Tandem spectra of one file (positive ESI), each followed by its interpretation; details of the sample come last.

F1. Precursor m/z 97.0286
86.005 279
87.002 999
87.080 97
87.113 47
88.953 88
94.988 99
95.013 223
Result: Ion formula probably C5H5O2+. A better scan would help confirm this. tR 11.0 min.

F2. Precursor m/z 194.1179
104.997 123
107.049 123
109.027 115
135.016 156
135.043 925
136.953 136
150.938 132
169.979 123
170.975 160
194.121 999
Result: Precursor loses C3H9N to 135.043. Formula candidates: C11H16NO2+ (score 0.18, explains 32%). tR 11.0 min.

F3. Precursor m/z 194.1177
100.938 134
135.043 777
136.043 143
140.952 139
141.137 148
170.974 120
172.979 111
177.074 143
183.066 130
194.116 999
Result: Ion formula probably C11H16NO2+. tR 11.0 min.

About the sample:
Acquired on: maXis 4G
Run type: blank
Title: AMG Bloom Attack
Keywords: bacteria, cultures, bloom
